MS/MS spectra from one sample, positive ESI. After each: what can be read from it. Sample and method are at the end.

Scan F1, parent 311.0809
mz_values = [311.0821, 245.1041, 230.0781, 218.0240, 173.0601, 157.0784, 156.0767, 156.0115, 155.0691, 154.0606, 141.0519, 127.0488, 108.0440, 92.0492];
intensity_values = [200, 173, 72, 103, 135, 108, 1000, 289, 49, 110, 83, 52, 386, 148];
label = ["precursor", "C12H13N4O2+ (H2O2S lost)", "", "C6H8N3O4S+ (piece *S(=O)(=O)Nc1cc(OC)nc(OC)n1)", "", "", "C6H10N3O2+ (piece *Nc1cc(OC)nc(OC)n1)", "C6H6NO2S+ (piece *S(=O)(=O)c1ccc(N)cc1)", "C8H11O3+", "C6H8N3O2+ (piece *Nc1cc(OC)nc(OC)n1)", "", "C5H7N2O2+", "C6H6NO+", "C6H6N+ (piece *c1ccc(N)cc1)"]
-> Likely Sulfadimethoxine, COc1cc(NS(=O)(=O)c2ccc(N)cc2)nc(OC)n1 (C12H14N4O4S, [M+H]+). Likely class: Benzene and substituted derivatives. (p = 0.78). Retention 4.6 min.
Possible structures for C12H14N4O4S [M+H]+ (probability): Sulfadimethoxine, COc1cc(NS(=O)(=O)c2ccc(N)cc2)nc(OC)n1: 78%; sulphamoprine, COc1cc(OC)nc(NS(=O)(=O)c2ccc(N)cc2)n1: 9%; Sulfadoxine, COc1ncnc(NS(=O)(=O)c2ccc(N)cc2)c1OC: 5%; other: 8%

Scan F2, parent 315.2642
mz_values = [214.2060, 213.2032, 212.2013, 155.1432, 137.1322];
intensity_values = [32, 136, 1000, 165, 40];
label = ["", "", "C13H26NO+", "C10H19O+", "C10H17+"]
-> [M+H]+ of C17H34N2O3; best candidate, uncertain: 2-[3-(decanoylamino)propyl-dimethylazaniumyl]acetate, CCCCCCCCCC(=O)NCCC[N+](C)(C)CC(=O)[O-]. (p = 0.54). Retention 5.3 min.
Possible structures for C17H34N2O3 [M+H]+ (probability): 2-[3-(decanoylamino)propyl-dimethylazaniumyl]acetate, CCCCCCCCCC(=O)NCCC[N+](C)(C)CC(=O)[O-]: 54%; other: 46%

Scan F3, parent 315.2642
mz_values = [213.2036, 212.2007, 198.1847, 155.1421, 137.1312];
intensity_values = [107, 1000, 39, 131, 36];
label = ["", "C13H26NO+", "", "C10H19O+", ""]
-> [M+H]+ of C17H34N2O3; best candidate, uncertain: 2-[3-(decanoylamino)propyl-dimethylazaniumyl]acetate, CCCCCCCCCC(=O)NCCC[N+](C)(C)CC(=O)[O-]. (p = 0.54). Retention 5.3 min.
Possible structures for C17H34N2O3 [M+H]+ (probability): 2-[3-(decanoylamino)propyl-dimethylazaniumyl]acetate, CCCCCCCCCC(=O)NCCC[N+](C)(C)CC(=O)[O-]: 54%; other: 46%

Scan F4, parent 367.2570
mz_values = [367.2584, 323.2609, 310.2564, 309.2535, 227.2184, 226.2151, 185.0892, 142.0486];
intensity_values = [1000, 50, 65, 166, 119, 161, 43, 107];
label = ["precursor", "", "", "", "", "C14H28NO+", "C6H14N2NaO3+", ""]
-> Likely CCCCCCCCCCCC(=O)NCCN(CCO)CC(=O)O or a close isomer (C18H36N2O4, [M+Na]+). (p = 0.76). Retention 6.0 min.
Possible structures for C18H36N2O4 [M+Na]+ (probability): CCCCCCCCCCCC(=O)NCCN(CCO)CC(=O)O: 76%; other: 24%

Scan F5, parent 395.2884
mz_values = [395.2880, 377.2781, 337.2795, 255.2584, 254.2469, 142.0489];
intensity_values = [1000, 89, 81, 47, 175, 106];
label = ["precursor", "C20H38N2NaO3+ (H2O lost)", "C18H38N2NaO2+ (C2H2O2 lost)", "", "C16H32NO+", ""]
-> [M+Na]+ of C20H40N2O4; a weak lead is CCCCCCCCCCCCCC(=O)NCCN(CCO)CC(=O)O or something close to it. (p = 0.59). Retention 6.8 min.
Possible structures for C20H40N2O4 [M+Na]+ (probability): CCCCCCCCCCCCCC(=O)NCCN(CCO)CC(=O)O: 59%; other: 41%

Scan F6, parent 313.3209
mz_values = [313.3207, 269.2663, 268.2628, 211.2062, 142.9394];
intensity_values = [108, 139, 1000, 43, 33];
label = ["precursor", "", "C17H34NO+ (C2H7N lost)", "C14H27O+", ""]
-> Likely N-[3-(dimethylamino)propyl]tetradecanamide, CCCCCCCCCCCCCC(=O)NCCCN(C)C or a close isomer (C19H40N2O, [M+H]+). Likely class: Fatty Acyls. (p = 0.81). Retention 7.0 min.
Possible structures for C19H40N2O [M+H]+ (probability): N-[3-(dimethylamino)propyl]tetradecanamide, CCCCCCCCCCCCCC(=O)NCCCN(C)C: 81%; other: 19%

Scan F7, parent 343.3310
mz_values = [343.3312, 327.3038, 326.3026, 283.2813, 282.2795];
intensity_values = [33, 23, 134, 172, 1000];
label = ["precursor", "", "C20H40NO2+ (NH3 lost)", "", "C18H36NO+ (C2H7NO lost)"]
-> C20H43N2O2+; most likely C20H42N2O2 as [M+H]+. No structure assigned. (p = 0.99). Retention 7.5 min.
Possible structures for C20H42N2O2 [M+H]+ (probability): N-[2-(2-hydroxyethylamino)ethyl]hexadecanamide, CCCCCCCCCCCCCCCC(=O)NCCNCCO: 30%; CCCCCCCCCCCCCCCC(=O)N(CCN)CCO (in silico): 9%; other: 61%

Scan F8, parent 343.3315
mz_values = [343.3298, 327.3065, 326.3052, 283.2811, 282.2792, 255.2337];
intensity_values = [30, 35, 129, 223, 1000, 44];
label = ["precursor", "", "C20H40NO2+ (NH3 lost)", "", "C18H36NO+ (C2H7NO lost)", "C16H31O2+ (C4H12N2 lost)"]
-> C20H43N2O2+; most likely C20H42N2O2 as [M+H]+. No structure assigned. (p = 0.99). Retention 7.5 min.
Possible structures for C20H42N2O2 [M+H]+ (probability): N-[2-(2-hydroxyethylamino)ethyl]hexadecanamide, CCCCCCCCCCCCCCCC(=O)NCCNCCO: 30%; CCCCCCCCCCCCCCCC(=O)N(CCN)CCO (in silico): 9%; other: 61%

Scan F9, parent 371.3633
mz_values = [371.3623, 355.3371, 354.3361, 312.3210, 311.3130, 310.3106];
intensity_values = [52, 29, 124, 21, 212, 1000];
label = ["precursor", "", "C22H44NO2+ (NH3 lost)", "", "", "C20H40NO+ (C2H7NO lost)"]
-> C22H47N2O2+; most likely C22H46N2O2 as [M+H]+. No structure assigned. (p = 0.99). Retention 8.2 min.
Possible structures for C22H46N2O2 [M+H]+ (probability): N-[2-(2-hydroxyethylamino)ethyl]octadecanamide, CCCCCCCCCCCCCCCCCC(=O)NCCNCCO: 30%; N-(2-aminoethyl)-N-(2-hydroxyethyl)octadecanamide, CCCCCCCCCCCCCCCCCC(=O)N(CCN)CCO: 3%; other: 67%

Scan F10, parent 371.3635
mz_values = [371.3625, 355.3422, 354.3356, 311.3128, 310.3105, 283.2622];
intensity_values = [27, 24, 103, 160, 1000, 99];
label = ["precursor", "", "C22H44NO2+ (NH3 lost)", "", "C20H40NO+ (C2H7NO lost)", "C18H35O2+ (C4H12N2 lost)"]
-> C22H47N2O2+; most likely C22H46N2O2 as [M+H]+. No structure assigned. (p = 0.99). Retention 8.3 min.
Possible structures for C22H46N2O2 [M+H]+ (probability): N-[2-(2-hydroxyethylamino)ethyl]octadecanamide, CCCCCCCCCCCCCCCCCC(=O)NCCNCCO: 30%; N-(2-aminoethyl)-N-(2-hydroxyethyl)octadecanamide, CCCCCCCCCCCCCCCCCC(=O)N(CCN)CCO: 3%; other: 67%

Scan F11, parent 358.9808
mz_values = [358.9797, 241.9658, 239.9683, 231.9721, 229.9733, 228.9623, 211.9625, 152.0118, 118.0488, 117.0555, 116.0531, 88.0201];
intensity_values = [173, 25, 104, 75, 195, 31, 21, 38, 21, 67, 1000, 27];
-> Probably not a sample metabolite as such: aluminium adduct ion, AlC15H8O7S+. (p = 0.62). Retention 8.7 min.

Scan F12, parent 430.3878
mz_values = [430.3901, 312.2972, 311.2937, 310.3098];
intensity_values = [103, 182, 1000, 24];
label = ["precursor", "", "C20H39O2+", ""]
-> [M]+ of C25H52NO4; a weak lead is bis(2-hydroxyethyl)-methyl-(2-octadecanoyloxyethyl)azanium, CCCCCCCCCCCCCCCCCC(=O)OCC[N+](C)(CCO)CCO or something close to it. (p = 0.62). Retention 8.9 min.
Possible structures (probability): bis(2-hydroxyethyl)-methyl-(2-octadecanoyloxyethyl)azanium, CCCCCCCCCCCCCCCCCC(=O)OCC[N+](C)(CCO)CCO as [M]+: 62%; 2-(2-prop-2-enoxyethoxy)ethyl octadecanoate, C=CCOCCOCCOC(=O)CCCCCCCCCCCCCCCCC as [M+NH4]+: 4%; 2-[2-[2-(methylamino)ethoxy]ethoxy]ethyl octadecanoate, CCCCCCCCCCCCCCCCCC(=O)OCCOCCOCCNC as [M+H]+: 3%; other: 31%

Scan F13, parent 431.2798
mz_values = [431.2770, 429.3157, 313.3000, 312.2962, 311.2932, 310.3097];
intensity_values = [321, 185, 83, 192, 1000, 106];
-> Ion formula probably C26H39O5+. This scan alone may not settle the call. Retention 8.9 min.

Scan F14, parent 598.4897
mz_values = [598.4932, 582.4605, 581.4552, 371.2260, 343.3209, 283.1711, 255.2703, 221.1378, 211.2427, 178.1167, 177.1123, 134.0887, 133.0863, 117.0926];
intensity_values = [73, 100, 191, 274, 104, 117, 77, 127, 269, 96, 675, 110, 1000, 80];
label = ["precursor", "C30H64NO9+ (CH4 lost)", "C31H65O9+ (NH3 lost)", "C16H35O9+", "", "", "C17H35O+", "", "C15H31+", "", "", "", "", "C6H13O2+"]
-> [M+NH4]+ of C31H64O9; a weak lead is CCCCCCCCCCCCCCCOCCOCCOCCOCCOCCOCCOCCOCCO or something close to it. Likely class: Organooxygen compounds. (p = 0.51). Retention 10.1 min.
Possible structures for C31H64O9 [M+NH4]+ (probability): CCCCCCCCCCCCCCCOCCOCCOCCOCCOCCOCCOCCOCCO: 41%; other: 59%

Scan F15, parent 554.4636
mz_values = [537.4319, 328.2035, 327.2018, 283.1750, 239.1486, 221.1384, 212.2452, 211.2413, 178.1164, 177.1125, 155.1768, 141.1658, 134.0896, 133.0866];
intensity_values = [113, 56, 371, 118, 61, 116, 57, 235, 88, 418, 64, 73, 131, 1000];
label = ["C29H61O8+ (NH3 lost)", "", "C14H31O8+", "C12H27O7+", "C10H23O6+", "", "", "C15H31+", "", "", "", "", "", ""]
-> [M+NH4]+ of C29H60O8; a weak lead is CCCCCCCCCCCCCCCOCCOCCOCCOCCOCCOCCOCCO or something close to it. Likely class: Organooxygen compounds. (p = 0.54). Retention 10.1 min.
Possible structures for C29H60O8 [M+NH4]+ (probability): CCCCCCCCCCCCCCCOCCOCCOCCOCCOCCOCCOCCO: 54%; other: 46%

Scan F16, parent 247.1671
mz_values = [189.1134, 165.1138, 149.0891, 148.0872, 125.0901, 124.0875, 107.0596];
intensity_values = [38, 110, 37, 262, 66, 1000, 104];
label = ["", "C8H13N4+ (C4H6N2 lost)", "", "C8H10N3+ (C4H9N3 lost)", "", "C6H10N3+", "C6H7N2+"]
-> Ion formula probably C12H19N6+. (p = 0.74). Retention 14.3 min.

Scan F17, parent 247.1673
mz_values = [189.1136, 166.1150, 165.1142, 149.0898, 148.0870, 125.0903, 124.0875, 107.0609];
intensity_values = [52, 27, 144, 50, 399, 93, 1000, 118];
label = ["C10H13N4+ (C2H6N2 lost)", "", "C8H13N4+ (C4H6N2 lost)", "", "C8H10N3+ (C4H9N3 lost)", "", "C6H10N3+", "C6H7N2+"]
-> Ion formula probably C12H19N6+. (p = 0.74). Retention 14.3 min.

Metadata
Species named by the depositors: Homo sapiens
Mass spectrometer: maXis
This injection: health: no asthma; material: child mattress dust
Study: Mattress Dust
Repository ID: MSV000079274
